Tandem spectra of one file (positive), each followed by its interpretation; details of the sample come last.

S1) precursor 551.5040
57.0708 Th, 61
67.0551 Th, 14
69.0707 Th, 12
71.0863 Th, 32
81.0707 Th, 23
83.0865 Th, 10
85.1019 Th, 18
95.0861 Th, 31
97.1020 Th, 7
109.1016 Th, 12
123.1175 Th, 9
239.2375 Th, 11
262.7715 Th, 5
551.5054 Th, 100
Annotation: Best ion formula, uncertain: C35H67O4+. Eluted at 0.1 min.
Peak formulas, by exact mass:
57.0708 C4H9+
67.0551 C5H7+
69.0707 C5H9+
71.0863 C5H11+
81.0707 C6H9+
83.0865 C6H11+
85.1019 C6H13+
95.0861 C7H11+
97.1020 C7H13+
109.1016 C8H13+
123.1175 C9H15+
239.2375 C16H31O+
551.5054 C35H67O4+ precursor

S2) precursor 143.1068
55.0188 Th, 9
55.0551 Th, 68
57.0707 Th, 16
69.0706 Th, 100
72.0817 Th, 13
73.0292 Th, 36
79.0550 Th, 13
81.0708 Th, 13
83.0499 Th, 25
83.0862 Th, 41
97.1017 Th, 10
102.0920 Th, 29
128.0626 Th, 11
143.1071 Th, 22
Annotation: C8H15O2+; most likely C8H14O2 as [M+H]+. No structure assigned. Likely class: Lactones. Eluted at 0.2 min.
Peak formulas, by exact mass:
55.0188 C3H3O+ (C5H12O lost)
55.0551 C4H7+ (C4H8O2 lost)
57.0707 C4H9+ (C4H6O2 lost)
69.0706 C5H9+ (C3H6O2 lost)
73.0292 C3H5O2+ (C5H10 lost)
79.0550 C6H7+ (C2H8O2 lost)
81.0708 C6H9+ (C2H6O2 lost)
83.0499 C5H7O+ (C3H8O lost)
83.0862 C6H11+ (C2H4O2 lost)
97.1017 C7H13+ (CH2O2 lost)
143.1071 C8H15O2+ precursor
Chance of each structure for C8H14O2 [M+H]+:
0.21 gamma-Octanolactone, CCCCC1CCC(=O)O1
0.15 CCCC1CCCC(=O)O1
0.03 5-butan-2-yloxolan-2-one, CCC(C)C1CCC(=O)O1
0.61 not listed

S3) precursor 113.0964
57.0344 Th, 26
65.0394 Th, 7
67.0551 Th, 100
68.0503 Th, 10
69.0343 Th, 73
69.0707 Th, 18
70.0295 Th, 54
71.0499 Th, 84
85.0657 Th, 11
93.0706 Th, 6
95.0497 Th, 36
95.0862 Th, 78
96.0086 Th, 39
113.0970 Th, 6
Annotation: C7H13O+; most likely C7H12O as [M+H]+. No structure assigned. Likely class: Organooxygen compounds. Eluted at 0.2 min.
Peak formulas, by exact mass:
57.0344 C3H5O+ (C4H8 lost)
65.0394 C5H5+ (C2H8O lost)
67.0551 C5H7+ (C2H6O lost)
69.0343 C4H5O+ (C3H8 lost)
69.0707 C5H9+ (C2H4O lost)
71.0499 C4H7O+ (C3H6 lost)
85.0657 C5H9O+ (C2H4 lost)
95.0862 C7H11+ (H2O lost)
113.0970 C7H13O+ precursor
Chance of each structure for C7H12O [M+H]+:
0.26 4-Heptenal, CCC=CCCC=O
0.07 2-methylcyclohexanone, CC1CCCCC1=O
0.05 1-Hepten-3-one, C=CC(=O)CCCC
0.03 1,6-Heptadien-4-ol, C=CCC(O)CC=C
0.59 not listed

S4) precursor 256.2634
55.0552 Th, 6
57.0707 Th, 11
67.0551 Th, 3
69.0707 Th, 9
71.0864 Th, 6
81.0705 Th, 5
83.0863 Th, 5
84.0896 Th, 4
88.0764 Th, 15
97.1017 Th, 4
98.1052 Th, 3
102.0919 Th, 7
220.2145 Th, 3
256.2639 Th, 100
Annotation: [M+H]+ of C16H33NO; a weak lead is Palmitamide, CCCCCCCCCCCCCCCC(N)=O or something close to it. Eluted at 0.2 min.
Peak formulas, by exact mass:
55.0552 C4H7+
57.0707 C4H9+ (C12H25NO lost)
67.0551 C5H7+ (C11H27NO lost)
69.0707 C5H9+ (C11H25NO lost)
71.0864 C5H11+ (C11H23NO lost)
81.0705 C6H9+ (C10H25NO lost)
83.0863 C6H11+ (C10H23NO lost)
88.0764 C4H10NO+ (C12H24 lost)
97.1017 C7H13+ (C9H21NO lost)
102.0919 C5H12NO+ (C11H22 lost)
256.2639 C16H34NO+ precursor
Chance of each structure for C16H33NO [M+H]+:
0.57 Palmitamide, CCCCCCCCCCCCCCCC(N)=O
0.43 not listed

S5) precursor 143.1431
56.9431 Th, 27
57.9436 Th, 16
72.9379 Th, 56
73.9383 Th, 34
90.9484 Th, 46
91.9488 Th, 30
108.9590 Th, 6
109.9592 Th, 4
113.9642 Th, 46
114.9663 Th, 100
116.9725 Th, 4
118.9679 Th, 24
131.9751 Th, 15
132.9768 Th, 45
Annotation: Reads as inorganic or metal-containing ion. Eluted at 0.2 min.

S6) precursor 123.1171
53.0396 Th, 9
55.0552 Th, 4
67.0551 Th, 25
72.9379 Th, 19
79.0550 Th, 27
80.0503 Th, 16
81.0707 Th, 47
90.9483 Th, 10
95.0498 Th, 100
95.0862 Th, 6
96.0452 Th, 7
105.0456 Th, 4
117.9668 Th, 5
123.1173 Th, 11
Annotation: Best ion formula, uncertain: C9H15+. Eluted at 0.2 min.

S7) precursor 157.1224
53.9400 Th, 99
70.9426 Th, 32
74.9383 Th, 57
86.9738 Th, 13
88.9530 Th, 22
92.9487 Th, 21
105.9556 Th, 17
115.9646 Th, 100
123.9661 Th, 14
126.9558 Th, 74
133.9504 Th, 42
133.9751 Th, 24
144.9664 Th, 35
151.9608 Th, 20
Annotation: Best ion formula, uncertain: C9H17O2+. Much of the strong signal is not assigned to this ion. Eluted at 0.2 min.

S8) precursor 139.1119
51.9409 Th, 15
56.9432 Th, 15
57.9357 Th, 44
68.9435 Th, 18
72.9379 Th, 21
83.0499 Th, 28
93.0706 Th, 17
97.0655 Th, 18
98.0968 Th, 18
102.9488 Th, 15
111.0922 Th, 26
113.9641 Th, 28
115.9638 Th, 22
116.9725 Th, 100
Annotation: Best ion formula, uncertain: C9H15O+. Much of the strong signal is not assigned to this ion. Eluted at 0.2 min.

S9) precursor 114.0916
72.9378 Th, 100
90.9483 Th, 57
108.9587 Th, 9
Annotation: Best ion formula, uncertain: C6H12NO+. Much of the strong signal is not assigned to this ion. Eluted at 0.2 min.

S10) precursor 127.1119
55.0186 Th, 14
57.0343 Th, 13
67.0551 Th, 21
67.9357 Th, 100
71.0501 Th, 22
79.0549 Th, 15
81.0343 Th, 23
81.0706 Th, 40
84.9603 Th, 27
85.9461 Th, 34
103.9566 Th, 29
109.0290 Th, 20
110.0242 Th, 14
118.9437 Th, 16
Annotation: Best ion formula, uncertain: C8H15O+. Eluted at 0.2 min.

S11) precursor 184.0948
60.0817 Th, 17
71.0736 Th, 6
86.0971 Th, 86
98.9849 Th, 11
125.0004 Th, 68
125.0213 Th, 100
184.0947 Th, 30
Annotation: Ion formula C7H15NNaO3+; adduct and structure open. This scan alone may not settle the call. Eluted at 0.3 min.
Peak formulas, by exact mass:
60.0817 C3H10N+ (C4H5NaO3 lost)
86.0971 C5H12N+ (C2H3NaO3 lost)
125.0213 C4H6NaO3+ (C3H9N lost)
184.0947 C7H15NNaO3+ precursor
Chance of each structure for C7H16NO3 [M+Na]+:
0.20 Carnitine, C[N+](C)(C)CC(O)CC(=O)O
0.80 not listed

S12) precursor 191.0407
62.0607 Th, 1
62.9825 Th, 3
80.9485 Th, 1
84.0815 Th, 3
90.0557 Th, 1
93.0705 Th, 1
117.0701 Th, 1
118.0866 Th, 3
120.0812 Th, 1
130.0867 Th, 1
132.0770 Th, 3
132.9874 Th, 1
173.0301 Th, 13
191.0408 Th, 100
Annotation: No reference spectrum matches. Formula: undetermined. Neutral losses: H2O to 173.0301. Eluted at 0.3 min.

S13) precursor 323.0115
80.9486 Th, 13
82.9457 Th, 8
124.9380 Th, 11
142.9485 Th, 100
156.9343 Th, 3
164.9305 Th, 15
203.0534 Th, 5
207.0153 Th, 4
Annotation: Reads as inorganic or metal-containing ion. Eluted at 0.3 min.

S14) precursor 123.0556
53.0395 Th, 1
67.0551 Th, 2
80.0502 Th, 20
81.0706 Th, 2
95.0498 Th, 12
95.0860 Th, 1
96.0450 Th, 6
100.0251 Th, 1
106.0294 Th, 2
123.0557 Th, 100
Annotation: [M+H]+ of C6H6N2O; a weak lead is Nicotinamide, NC(=O)c1cccnc1 or something close to it. Likely class: Pyridines and derivatives. Eluted at 0.3 min.
Peak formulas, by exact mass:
53.0395 C4H5+ (C2H2N2O lost)
67.0551 C5H7+ (CN2O lost)
80.0502 C5H6N+ (HNCO lost)
96.0450 C5H6NO+ (HCN lost)
106.0294 C6H4NO+ (NH3 lost)
123.0557 C6H7N2O+ precursor
Chance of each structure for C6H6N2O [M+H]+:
0.48 Nicotinamide, NC(=O)c1cccnc1
0.52 not listed

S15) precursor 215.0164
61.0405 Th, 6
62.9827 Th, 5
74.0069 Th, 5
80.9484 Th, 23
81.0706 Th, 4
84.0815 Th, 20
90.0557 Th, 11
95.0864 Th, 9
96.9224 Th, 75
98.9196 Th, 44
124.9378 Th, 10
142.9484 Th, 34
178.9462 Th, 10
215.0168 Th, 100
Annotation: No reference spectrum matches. Formula: undetermined. Eluted at 0.3 min.

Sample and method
MS platform: Q Exactive Plus
Study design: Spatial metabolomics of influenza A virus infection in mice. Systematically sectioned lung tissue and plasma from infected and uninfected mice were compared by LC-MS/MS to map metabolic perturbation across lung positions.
Run type: pooled QC
Method: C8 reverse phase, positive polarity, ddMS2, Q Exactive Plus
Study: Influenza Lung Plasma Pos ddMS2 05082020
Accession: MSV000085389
